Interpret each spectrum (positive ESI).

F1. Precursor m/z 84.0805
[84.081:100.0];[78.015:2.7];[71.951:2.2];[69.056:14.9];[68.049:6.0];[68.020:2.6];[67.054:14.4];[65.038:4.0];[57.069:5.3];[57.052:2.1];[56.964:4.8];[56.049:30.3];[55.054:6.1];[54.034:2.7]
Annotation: Ion C5H10N+, likely [M+H]+ of C5H9N; structure open. A better scan would help confirm this. Elutes at 1.1 min.
Chance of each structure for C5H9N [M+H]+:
Pentanenitrile, CCCCC#N 0.19
1-Piperideine, C1=NCCCC1 0.09
2,3-dimethylcycloprop-2-en-1-amine, CC1=C(C)C1N 0.03
something else 0.69

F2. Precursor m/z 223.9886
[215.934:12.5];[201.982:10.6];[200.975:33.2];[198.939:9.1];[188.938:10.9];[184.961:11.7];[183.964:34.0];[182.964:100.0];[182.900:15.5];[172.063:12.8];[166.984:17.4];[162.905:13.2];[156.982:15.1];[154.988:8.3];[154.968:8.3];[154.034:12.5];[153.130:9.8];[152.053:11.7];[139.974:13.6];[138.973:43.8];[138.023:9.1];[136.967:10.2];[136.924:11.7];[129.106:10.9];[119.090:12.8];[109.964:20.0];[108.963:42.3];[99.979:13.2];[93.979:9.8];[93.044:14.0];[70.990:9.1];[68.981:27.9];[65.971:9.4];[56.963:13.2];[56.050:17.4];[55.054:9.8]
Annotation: Reads as inorganic or metal-containing ion. Elutes at 1.1 min.

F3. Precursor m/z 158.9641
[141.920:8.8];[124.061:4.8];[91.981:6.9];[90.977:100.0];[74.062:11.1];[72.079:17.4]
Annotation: Reads as inorganic or metal-containing ion. Elutes at 1.1 min.

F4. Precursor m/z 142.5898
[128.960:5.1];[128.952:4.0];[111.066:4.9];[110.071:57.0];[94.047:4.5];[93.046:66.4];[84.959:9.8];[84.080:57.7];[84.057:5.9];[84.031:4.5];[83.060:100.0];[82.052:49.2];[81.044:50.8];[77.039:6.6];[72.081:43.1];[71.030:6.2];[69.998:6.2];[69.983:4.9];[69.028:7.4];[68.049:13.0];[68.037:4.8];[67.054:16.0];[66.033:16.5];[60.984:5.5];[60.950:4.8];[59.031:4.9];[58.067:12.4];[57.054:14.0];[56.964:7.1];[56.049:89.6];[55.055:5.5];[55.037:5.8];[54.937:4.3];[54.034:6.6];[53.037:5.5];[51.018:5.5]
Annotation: No annotation. Elutes at 1.0 min.

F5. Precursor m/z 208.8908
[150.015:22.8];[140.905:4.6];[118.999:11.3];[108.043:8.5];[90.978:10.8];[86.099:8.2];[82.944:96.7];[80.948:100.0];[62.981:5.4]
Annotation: Reads as inorganic or metal-containing ion. Elutes at 1.2 min.

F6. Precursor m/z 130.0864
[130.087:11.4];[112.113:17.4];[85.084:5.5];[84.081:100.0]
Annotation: Ion C6H12NO2+, likely [M+H]+ of C6H11NO2; structure open. Class: Carboxylic acids and derivatives. A better scan would help confirm this. Elutes at 1.1 min.
Chance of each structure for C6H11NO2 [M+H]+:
Pipecolic acid, O=C(O)C1CCCCN1 0.25
something else 0.75

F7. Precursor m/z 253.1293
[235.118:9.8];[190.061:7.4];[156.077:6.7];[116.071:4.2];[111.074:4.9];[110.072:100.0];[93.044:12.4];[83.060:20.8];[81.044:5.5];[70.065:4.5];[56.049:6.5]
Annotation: Fragments: 110.072 C5H8N3+, 83.060 C4H7N2+. Tentatively Histidylproline, NC(Cc1c[nH]cn1)C(=O)N1CCCC1C(=O)O or a related isomer (C11H16N4O3, [M+H]+). Class: Carboxylic acids and derivatives. Elutes at 1.3 min.
Chance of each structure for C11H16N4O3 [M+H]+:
Histidylproline, NC(Cc1c[nH]cn1)C(=O)N1CCCC1C(=O)O 0.42
Pro-His, O=C(O)C(Cc1cnc[nH]1)NC(=O)C1CCCN1 0.03
something else 0.55

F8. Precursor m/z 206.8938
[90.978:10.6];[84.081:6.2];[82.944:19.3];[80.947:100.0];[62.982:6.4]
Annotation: Reads as inorganic or metal-containing ion. Elutes at 1.1 min.

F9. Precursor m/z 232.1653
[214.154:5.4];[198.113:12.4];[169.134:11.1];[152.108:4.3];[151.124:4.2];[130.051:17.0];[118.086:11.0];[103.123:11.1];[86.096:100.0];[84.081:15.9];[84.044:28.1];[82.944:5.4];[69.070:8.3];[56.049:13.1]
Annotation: Main product ions: 169.134 C9H17N2O+, 130.051 C5H8NO3+, 86.096 C5H12N+, 84.081 C5H10N+, 84.044 C4H6NO+, 56.049 C3H6N+. [M+H]+ of C10H21N3O3, probably 2-amino-5-(5-aminopentylamino)-5-oxopentanoic acid, NCCCCCNC(=O)CCC(N)C(=O)O. Class: Carboxylic acids and derivatives. Elutes at 1.2 min.
Chance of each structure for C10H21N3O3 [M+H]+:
2-amino-5-(5-aminopentylamino)-5-oxopentanoic acid, NCCCCCNC(=O)CCC(N)C(=O)O 0.73
something else 0.27

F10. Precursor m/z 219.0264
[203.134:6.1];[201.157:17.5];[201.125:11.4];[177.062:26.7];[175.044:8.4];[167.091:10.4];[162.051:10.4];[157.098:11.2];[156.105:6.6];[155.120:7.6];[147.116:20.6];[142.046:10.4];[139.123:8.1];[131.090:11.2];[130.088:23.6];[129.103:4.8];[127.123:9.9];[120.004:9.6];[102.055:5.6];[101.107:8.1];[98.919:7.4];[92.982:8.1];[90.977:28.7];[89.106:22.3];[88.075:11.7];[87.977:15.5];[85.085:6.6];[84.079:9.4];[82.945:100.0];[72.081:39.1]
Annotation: Low-mass fragments fit 102.055 C4H8NO2+. Elutes at 1.2 min.

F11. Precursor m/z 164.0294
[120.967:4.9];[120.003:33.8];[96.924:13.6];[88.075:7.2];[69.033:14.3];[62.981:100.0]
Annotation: Not annotated. Elutes at 1.2 min.

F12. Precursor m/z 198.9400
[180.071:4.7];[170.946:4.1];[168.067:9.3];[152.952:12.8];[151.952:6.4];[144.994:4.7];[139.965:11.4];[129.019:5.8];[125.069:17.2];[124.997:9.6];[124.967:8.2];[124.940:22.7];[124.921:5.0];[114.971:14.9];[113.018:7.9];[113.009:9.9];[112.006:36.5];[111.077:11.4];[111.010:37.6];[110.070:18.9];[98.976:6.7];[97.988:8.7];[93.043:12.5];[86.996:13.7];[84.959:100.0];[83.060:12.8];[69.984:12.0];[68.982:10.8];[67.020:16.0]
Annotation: Neutral losses: C2H2O3 to 124.940. Elutes at 1.1 min.

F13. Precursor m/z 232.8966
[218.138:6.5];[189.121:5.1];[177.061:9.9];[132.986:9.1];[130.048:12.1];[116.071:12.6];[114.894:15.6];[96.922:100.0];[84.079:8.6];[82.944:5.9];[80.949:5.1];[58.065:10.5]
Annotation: Reads as inorganic or metal-containing ion. Elutes at 1.2 min.

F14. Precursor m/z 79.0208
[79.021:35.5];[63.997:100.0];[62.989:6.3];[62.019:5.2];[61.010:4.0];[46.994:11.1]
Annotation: [M+H]+ of C2H6OS, probably Dimethyl sulfoxide, C[S+](C)[O-]. Elutes at 1.1 min.
Chance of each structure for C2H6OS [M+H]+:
Dimethyl sulfoxide, C[S+](C)[O-] 0.78
something else 0.22

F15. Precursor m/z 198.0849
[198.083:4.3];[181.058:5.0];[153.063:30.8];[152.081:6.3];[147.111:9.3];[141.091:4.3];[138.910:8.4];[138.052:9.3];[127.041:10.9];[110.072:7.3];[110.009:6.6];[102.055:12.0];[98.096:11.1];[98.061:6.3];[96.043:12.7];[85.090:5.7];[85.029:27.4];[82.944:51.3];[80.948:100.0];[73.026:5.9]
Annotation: Ion formula C6H13N3NaO3+; adduct and structure open. A better scan would help confirm this. Much of the strong signal is not assigned to this ion. Elutes at 1.2 min.

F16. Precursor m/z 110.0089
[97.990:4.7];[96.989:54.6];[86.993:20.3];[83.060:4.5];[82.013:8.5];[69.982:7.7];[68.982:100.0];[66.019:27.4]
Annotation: Reads as magnesium adduct ion (MgC3H4NO2+). Elutes at 1.0 min.

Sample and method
Species: Pseudomonas aeruginosa
Acquired on: timsTOF Pro
Study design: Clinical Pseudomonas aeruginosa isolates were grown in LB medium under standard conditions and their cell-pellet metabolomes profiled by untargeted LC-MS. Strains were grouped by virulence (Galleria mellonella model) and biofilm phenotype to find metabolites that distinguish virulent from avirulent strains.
Sample: medium: LB medium; time: grown to OD600 about 2; strain: isolate ESP088; material: bacterial cell pellet; method: reversed-phase C18 LC-MS, ESI positive, timsTOF Pro; extract: methanol
Data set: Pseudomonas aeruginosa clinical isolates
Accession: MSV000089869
